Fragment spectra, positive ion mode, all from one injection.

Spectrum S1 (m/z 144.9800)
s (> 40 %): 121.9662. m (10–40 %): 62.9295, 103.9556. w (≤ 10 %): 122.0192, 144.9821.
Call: Likely inorganic or metal-containing ion. A better scan would help confirm this. (p = 0.78). Elutes at 7.0 min.

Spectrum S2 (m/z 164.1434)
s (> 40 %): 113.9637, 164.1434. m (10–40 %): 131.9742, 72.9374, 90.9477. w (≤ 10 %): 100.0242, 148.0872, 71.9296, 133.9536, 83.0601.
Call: Likely inorganic or metal-containing ion. (p = 0.80). Elutes at 7.0 min.

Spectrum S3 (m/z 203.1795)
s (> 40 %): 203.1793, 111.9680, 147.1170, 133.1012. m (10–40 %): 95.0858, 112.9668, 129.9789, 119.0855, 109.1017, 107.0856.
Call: Composition C15H23+; not identified further. (p = 1.00). Elutes at 7.1 min.
Peaks:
  95.0858 C7H11+ (loss of C8H12)
  107.0856 C8H11+ (loss of C7H12)
  109.1017 C8H13+ (loss of C7H10)
  119.0855 C9H11+ (loss of C6H12)
  133.1012 C10H13+ (loss of C5H10)
  147.1170 C11H15+ (loss of C4H8)
  203.1793 precursor

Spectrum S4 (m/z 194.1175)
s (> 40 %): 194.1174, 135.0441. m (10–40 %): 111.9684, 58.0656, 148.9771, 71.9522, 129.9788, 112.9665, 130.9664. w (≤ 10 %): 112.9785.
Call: Ion C11H16NO2+, likely [M]+ of C11H16NO2; structure open. Elutes at 7.1 min.

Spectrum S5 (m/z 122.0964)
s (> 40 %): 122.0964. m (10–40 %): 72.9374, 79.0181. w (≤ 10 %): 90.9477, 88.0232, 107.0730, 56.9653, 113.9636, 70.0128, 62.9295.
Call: Ion formula probably C8H12N+. Elutes at 7.1 min.

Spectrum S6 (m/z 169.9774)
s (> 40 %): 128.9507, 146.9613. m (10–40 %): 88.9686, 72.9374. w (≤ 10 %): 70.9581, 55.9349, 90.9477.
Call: Likely inorganic or metal-containing ion. (p = 0.80). Elutes at 7.2 min.

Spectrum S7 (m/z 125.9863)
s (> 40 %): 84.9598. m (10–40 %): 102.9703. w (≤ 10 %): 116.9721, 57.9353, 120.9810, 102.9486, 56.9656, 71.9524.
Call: Likely inorganic or metal-containing ion. (p = 0.80). Elutes at 7.2 min.

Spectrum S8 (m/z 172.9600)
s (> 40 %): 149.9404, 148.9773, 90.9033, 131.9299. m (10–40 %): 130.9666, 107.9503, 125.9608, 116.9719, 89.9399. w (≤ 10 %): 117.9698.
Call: Likely inorganic or metal-containing ion. (p = 0.80). Elutes at 7.2 min.

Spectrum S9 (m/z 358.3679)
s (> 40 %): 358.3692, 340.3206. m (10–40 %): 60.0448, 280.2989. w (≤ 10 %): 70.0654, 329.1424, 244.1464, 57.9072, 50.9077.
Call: Composition C22H48NO2+; not identified further. A better scan would help confirm this. Elutes at 7.2 min.

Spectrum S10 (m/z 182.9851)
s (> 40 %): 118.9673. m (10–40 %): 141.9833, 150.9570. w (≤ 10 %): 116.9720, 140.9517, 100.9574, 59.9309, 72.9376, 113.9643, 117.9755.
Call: Likely inorganic or metal-containing ion. (p = 0.80). Elutes at 7.3 min.

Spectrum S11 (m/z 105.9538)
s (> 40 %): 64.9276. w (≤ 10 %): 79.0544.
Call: Likely inorganic or metal-containing ion. A better scan would help confirm this. (p = 0.78). Elutes at 7.3 min.

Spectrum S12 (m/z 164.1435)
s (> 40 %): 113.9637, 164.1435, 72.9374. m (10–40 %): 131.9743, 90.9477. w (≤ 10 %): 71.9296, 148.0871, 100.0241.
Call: Likely inorganic or metal-containing ion. (p = 0.80). Elutes at 7.4 min.

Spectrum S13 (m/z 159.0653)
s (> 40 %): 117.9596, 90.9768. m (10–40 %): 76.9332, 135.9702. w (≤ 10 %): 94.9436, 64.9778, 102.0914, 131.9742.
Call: Likely inorganic or metal-containing ion. (p = 0.80). Elutes at 7.4 min.

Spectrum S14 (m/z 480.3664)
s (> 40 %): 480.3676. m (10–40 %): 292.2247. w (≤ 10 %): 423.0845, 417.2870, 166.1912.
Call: Composition C26H51NNaO5+; not identified further. A better scan would help confirm this. (p = 0.91). Elutes at 7.4 min.
Peaks:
  292.2247 C16H31NNaO2+ (loss of C10H20O3)
  480.3676 precursor

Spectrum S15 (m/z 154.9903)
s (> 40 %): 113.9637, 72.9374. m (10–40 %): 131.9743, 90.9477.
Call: Likely inorganic or metal-containing ion. (p = 0.80). Elutes at 7.4 min.

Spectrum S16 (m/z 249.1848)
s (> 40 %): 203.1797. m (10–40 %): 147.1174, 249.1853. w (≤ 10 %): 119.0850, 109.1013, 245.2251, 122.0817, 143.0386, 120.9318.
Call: Ion C16H25O2+, likely [M+H]+ of C16H24O2; structure open. (p = 0.90). Elutes at 7.5 min.
Possible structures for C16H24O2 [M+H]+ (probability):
  CC1(C)CCCC2(C)C3CCOC(=O)C3=CCC12, p=0.06
  CC1=CCC2C(C)(C)CCCC23C(=O)OCCC13, p=0.04
  CC(C)C1CCC2(C)C(C)CC=C3C(=O)OC1C32, p=0.03
  none of these, p=0.87
Peaks:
  109.1013 C8H13+ (loss of C8H12O2)
  119.0850 C9H11+ (loss of C7H14O2)
  147.1174 C11H15+ (loss of C5H10O2)
  203.1797 C15H23+ (loss of CH2O2)
  249.1853 precursor

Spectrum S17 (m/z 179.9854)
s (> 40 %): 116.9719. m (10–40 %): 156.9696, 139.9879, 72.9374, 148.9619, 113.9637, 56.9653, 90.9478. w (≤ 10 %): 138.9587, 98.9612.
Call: Likely iron adduct ion: FeC5H6N3O+. (p = 0.97). Elutes at 7.5 min.

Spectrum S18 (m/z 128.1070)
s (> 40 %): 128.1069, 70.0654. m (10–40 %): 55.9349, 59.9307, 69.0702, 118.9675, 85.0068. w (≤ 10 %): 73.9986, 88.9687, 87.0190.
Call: Composition C7H14NO+; not identified further. Elutes at 7.5 min.

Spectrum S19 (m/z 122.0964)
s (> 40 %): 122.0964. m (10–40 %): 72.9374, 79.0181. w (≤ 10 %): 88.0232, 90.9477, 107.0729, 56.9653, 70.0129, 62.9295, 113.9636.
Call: Composition C8H12N+; not identified further. A better scan would help confirm this. Elutes at 7.5 min.

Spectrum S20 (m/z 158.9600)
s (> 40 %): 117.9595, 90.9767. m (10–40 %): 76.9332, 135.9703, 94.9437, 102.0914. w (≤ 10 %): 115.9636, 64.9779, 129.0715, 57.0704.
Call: Likely inorganic or metal-containing ion. (p = 0.80). Elutes at 7.6 min.

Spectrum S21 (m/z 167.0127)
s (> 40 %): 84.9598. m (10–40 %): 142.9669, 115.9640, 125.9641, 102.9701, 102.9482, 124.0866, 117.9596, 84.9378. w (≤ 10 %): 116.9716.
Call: Likely inorganic or metal-containing ion. (p = 0.80). Elutes at 7.6 min.

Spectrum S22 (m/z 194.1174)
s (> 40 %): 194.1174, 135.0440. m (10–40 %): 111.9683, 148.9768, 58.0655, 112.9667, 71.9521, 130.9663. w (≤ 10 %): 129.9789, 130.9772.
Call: Ion C11H16NO2+, likely [M]+ of C11H16NO2; structure open. Elutes at 7.6 min.

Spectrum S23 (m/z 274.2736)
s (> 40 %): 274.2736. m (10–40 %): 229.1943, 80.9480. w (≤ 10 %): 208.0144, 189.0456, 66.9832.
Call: Ion formula probably C16H36NO2+. Elutes at 7.6 min.

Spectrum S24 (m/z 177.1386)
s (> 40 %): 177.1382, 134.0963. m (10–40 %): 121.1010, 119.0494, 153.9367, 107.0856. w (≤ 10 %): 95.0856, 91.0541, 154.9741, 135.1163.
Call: Ion C11H17N2+, likely [M+H]+ of C11H16N2; structure open. (p = 0.88). Elutes at 7.7 min.
Possible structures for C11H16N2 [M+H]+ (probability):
  1-(3-Methylphenyl)piperazine, Cc1cccc(N2CCNCC2)c1, p=0.10
  1-(4-methylphenyl)piperazine, Cc1ccc(N2CCNCC2)cc1, p=0.06
  Ortho-Methylphenylpiperazine, Cc1ccccc1N1CCNCC1, p=0.04
  none of these, p=0.80
Peaks:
  91.0541 C7H7+ (loss of C4H10N2)
  95.0856 C7H11+ (loss of C4H6N2)
  107.0856 C8H11+ (loss of C3H6N2)
  121.1010 C9H13+ (loss of C2H4N2)
  134.0963 C9H12N+ (loss of C2H5N)
  135.1163 C10H15+ (loss of CH2N2)
  177.1382 precursor

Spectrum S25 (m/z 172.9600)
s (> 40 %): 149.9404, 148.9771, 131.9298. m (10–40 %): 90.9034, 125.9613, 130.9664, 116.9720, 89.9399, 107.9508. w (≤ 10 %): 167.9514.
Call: Likely inorganic or metal-containing ion. (p = 0.80). Elutes at 7.8 min.

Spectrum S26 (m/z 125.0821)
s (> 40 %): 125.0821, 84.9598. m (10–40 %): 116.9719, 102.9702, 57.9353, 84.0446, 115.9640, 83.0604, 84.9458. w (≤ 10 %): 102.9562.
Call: By mass alone: 84.0446 C4H6NO+, 83.0604 C4H7N2+. Possible markers: 84.0446 (glutamate or glutamine fragment). Elutes at 7.8 min.

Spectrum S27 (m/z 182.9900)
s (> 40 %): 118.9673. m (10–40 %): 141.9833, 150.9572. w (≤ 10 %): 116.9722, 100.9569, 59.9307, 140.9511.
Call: Likely inorganic or metal-containing ion. (p = 0.80). Elutes at 7.8 min.

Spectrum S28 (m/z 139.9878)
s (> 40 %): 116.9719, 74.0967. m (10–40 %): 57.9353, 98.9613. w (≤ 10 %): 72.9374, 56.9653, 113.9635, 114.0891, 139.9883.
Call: Likely inorganic or metal-containing ion. A better scan would help confirm this. (p = 0.78). Elutes at 7.8 min.

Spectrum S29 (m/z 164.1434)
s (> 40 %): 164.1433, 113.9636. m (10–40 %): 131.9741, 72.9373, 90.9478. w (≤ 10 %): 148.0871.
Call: Likely inorganic or metal-containing ion. (p = 0.80). Elutes at 7.9 min.

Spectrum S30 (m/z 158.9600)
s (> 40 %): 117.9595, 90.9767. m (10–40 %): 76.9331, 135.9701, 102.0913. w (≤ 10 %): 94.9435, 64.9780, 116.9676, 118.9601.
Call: Likely inorganic or metal-containing ion. (p = 0.80). Elutes at 7.9 min.

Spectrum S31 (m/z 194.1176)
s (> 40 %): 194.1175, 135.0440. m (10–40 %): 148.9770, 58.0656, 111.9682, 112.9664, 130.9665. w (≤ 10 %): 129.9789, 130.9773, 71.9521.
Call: Ion C11H16NO2+, likely [M]+ of C11H16NO2; structure open. (p = 0.75). Elutes at 7.9 min.
Possible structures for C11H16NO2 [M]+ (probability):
  (4-carboxyphenyl)methyl-trimethylazanium, C[N+](C)(C)Cc1ccc(C(=O)O)cc1, p=0.53
  none of these, p=0.47
Peaks:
  58.0656 C3H8N+ (loss of C8H8O2)
  135.0440 C8H7O2+ (loss of C3H9N)
  194.1175 precursor

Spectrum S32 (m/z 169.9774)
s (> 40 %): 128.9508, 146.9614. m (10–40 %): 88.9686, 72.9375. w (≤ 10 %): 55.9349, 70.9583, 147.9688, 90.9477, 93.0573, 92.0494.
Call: Likely inorganic or metal-containing ion. (p = 0.80). Elutes at 8.0 min.

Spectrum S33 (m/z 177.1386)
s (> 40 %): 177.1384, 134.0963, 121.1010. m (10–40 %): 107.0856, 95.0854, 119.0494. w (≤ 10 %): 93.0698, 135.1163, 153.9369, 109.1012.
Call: Ion C11H17N2+, likely [M+H]+ of C11H16N2; structure open. (p = 0.88). Elutes at 8.0 min.
Possible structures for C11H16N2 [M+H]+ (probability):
  1-(3-Methylphenyl)piperazine, Cc1cccc(N2CCNCC2)c1, p=0.10
  1-(4-methylphenyl)piperazine, Cc1ccc(N2CCNCC2)cc1, p=0.06
  Ortho-Methylphenylpiperazine, Cc1ccccc1N1CCNCC1, p=0.04
  none of these, p=0.80
Peaks:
  93.0698 C7H9+ (loss of C4H8N2)
  95.0854 C7H11+ (loss of C4H6N2)
  107.0856 C8H11+ (loss of C3H6N2)
  109.1012 C8H13+ (loss of C3H4N2)
  121.1010 C9H13+ (loss of C2H4N2)
  134.0963 C9H12N+ (loss of C2H5N)
  135.1163 C10H15+ (loss of CH2N2)
  177.1384 precursor

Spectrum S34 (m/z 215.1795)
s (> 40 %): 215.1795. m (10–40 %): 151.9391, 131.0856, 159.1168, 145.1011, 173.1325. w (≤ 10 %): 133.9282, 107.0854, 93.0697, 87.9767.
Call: Composition C16H23+; not identified further. (p = 1.00). Elutes at 8.0 min.
Peaks:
  93.0697 C7H9+ (loss of C9H14)
  107.0854 C8H11+ (loss of C8H12)
  131.0856 C10H11+ (loss of C6H12)
  145.1011 C11H13+ (loss of C5H10)
  159.1168 C12H15+ (loss of C4H8)
  173.1325 C13H17+ (loss of C3H6)
  215.1795 precursor

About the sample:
Source: Rattus norvegicus
Instrument: Q Exactive
Sample metadata: extract: 50% MeOH; method: C18 reverse phase, positive mode, Q Exactive; setting: site MI; material: cecum
Study: CMI - SEED - Cecum Metabolomics
